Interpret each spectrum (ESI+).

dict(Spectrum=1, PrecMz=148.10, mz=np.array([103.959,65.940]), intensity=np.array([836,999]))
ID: Likely inorganic or metal-containing ion. A better scan would help confirm this. Estimated probability 0.78. It comes off at 506 s.

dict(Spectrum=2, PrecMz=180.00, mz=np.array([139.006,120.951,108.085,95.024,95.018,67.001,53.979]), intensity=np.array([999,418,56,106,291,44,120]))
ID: Likely inorganic or metal-containing ion. A better scan would help confirm this. Estimated probability 0.78. It comes off at 507 s.

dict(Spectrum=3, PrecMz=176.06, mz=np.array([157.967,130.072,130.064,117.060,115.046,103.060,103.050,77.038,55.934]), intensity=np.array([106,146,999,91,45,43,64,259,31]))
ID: Likely inorganic or metal-containing ion. A better scan would help confirm this. Estimated probability 0.78. It comes off at 511 s.

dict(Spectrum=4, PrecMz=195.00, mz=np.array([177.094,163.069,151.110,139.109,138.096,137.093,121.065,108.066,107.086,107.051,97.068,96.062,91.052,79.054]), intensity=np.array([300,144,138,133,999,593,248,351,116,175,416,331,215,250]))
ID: No formula scored well. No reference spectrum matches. It comes off at 512 s.

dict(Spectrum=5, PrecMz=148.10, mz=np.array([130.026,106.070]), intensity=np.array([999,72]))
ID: Likely inorganic or metal-containing ion. A better scan would help confirm this. Estimated probability 0.75. It comes off at 514 s.

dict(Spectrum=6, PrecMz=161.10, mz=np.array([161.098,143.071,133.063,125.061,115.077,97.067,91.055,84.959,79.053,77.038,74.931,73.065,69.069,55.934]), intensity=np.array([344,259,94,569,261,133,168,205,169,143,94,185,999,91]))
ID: Likely inorganic or metal-containing ion. A better scan would help confirm this. Estimated probability 0.78. It comes off at 514 s.

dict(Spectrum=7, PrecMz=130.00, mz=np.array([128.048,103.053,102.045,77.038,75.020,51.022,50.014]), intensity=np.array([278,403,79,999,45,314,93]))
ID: Likely inorganic or metal-containing ion. A better scan would help confirm this. Estimated probability 0.77. It comes off at 515 s.

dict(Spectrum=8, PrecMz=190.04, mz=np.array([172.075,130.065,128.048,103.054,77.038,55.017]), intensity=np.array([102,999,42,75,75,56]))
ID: Likely inorganic or metal-containing ion. A better scan would help confirm this. Estimated probability 0.78. It comes off at 516 s.

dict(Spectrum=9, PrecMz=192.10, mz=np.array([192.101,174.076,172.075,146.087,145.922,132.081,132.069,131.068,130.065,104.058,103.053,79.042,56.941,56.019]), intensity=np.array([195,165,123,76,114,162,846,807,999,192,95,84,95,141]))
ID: Likely inorganic or metal-containing ion. A better scan would help confirm this. Estimated probability 0.78. It comes off at 516 s.

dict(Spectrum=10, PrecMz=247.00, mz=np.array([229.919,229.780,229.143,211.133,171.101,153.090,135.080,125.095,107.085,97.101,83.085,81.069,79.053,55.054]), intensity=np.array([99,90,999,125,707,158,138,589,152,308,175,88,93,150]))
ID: Likely inorganic or metal-containing ion. A better scan would help confirm this. Estimated probability 0.78. It comes off at 518 s.

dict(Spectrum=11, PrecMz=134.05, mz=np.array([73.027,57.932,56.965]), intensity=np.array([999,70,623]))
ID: Likely inorganic or metal-containing ion. A better scan would help confirm this. Estimated probability 0.78. It comes off at 519 s.

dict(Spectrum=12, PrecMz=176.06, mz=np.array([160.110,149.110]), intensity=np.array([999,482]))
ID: Likely inorganic or metal-containing ion. A better scan would help confirm this. Estimated probability 0.78. It comes off at 526 s.

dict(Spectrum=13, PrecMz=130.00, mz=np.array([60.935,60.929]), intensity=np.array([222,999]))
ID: Likely inorganic or metal-containing ion. A better scan would help confirm this. Estimated probability 0.78. It comes off at 528 s.

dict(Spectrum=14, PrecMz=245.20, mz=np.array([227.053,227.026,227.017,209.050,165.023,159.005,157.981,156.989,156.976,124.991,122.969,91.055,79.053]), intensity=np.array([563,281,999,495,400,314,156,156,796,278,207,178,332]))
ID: Likely inorganic or metal-containing ion. A better scan would help confirm this. Estimated probability 0.78. It comes off at 528 s.

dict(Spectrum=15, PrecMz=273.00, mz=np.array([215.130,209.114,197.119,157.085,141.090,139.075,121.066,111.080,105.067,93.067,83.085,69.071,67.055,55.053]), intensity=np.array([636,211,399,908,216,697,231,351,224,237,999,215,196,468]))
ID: Likely inorganic or metal-containing ion. A better scan would help confirm this. Estimated probability 0.78. It comes off at 528 s.

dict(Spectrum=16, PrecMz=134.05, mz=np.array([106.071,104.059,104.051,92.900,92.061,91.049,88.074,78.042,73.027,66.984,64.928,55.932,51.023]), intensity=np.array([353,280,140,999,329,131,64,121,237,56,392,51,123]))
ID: Likely inorganic or metal-containing ion. A better scan would help confirm this. Estimated probability 0.78. It comes off at 529 s.

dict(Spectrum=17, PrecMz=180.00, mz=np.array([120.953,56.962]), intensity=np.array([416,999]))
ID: Likely inorganic or metal-containing ion. A better scan would help confirm this. Estimated probability 0.78. It comes off at 530 s.

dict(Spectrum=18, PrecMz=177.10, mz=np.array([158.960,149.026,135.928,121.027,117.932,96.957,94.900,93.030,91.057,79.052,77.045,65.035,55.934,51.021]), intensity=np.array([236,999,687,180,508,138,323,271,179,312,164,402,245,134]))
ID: Likely inorganic or metal-containing ion. A better scan would help confirm this. Estimated probability 0.78. It comes off at 532 s.

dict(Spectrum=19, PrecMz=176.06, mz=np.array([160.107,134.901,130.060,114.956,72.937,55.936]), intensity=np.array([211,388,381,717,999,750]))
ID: Likely inorganic or metal-containing ion. A better scan would help confirm this. Estimated probability 0.78. It comes off at 534 s.

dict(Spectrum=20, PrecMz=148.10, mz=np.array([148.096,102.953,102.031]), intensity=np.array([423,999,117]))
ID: Likely inorganic or metal-containing ion. A better scan would help confirm this. Estimated probability 0.78. It comes off at 534 s.

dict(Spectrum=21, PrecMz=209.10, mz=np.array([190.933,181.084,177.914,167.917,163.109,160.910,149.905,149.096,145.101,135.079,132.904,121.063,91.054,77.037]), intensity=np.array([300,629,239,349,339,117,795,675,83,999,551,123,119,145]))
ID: Likely inorganic or metal-containing ion. A better scan would help confirm this. Estimated probability 0.78. It comes off at 538 s.

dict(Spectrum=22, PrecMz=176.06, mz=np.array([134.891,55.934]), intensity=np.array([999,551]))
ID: Likely inorganic or metal-containing ion. A better scan would help confirm this. Estimated probability 0.78. It comes off at 539 s.

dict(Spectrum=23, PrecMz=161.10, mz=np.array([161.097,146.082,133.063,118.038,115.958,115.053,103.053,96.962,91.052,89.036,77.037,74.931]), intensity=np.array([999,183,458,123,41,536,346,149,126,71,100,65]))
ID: Likely inorganic or metal-containing ion. A better scan would help confirm this. Estimated probability 0.78. It comes off at 540 s.

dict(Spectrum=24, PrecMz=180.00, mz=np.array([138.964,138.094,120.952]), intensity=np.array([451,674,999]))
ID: Likely inorganic or metal-containing ion. A better scan would help confirm this. Estimated probability 0.78. It comes off at 541 s.

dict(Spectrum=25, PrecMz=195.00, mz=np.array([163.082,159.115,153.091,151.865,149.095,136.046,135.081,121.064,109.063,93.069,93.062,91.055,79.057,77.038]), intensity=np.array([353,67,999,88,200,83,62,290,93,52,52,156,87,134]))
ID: No formula scored well. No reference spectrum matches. It comes off at 541 s.

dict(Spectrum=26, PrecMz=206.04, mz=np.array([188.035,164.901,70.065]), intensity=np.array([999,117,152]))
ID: Likely inorganic or metal-containing ion. A better scan would help confirm this. Estimated probability 0.78. It comes off at 542 s.

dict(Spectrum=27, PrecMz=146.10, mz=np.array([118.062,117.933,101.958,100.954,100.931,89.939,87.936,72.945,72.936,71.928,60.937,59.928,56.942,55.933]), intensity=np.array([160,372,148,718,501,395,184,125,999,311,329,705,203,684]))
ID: Likely inorganic or metal-containing ion. Estimated probability 0.80. It comes off at 542 s.

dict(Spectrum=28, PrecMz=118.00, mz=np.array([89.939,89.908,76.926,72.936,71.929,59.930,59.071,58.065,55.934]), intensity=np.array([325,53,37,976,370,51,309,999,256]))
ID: Likely inorganic or metal-containing ion. Estimated probability 0.80. It comes off at 543 s.

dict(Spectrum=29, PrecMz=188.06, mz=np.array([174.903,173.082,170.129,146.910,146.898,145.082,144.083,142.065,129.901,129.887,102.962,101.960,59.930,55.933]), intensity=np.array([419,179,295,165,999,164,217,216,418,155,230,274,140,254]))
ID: Likely inorganic or metal-containing ion. A better scan would help confirm this. Estimated probability 0.78. It comes off at 544 s.

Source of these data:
Organism: Mus musculus
Mass spectrometer: ABI Sciex 5600 TripleTOF
This injection: genotype: Ahr knockout (Ahr-/-); treatment: none (chow diet); material: serum; chromatography: Reversed phase; ACQUITY UPLC BEH C18 (100 x 2.1mm,1.7um)
Study: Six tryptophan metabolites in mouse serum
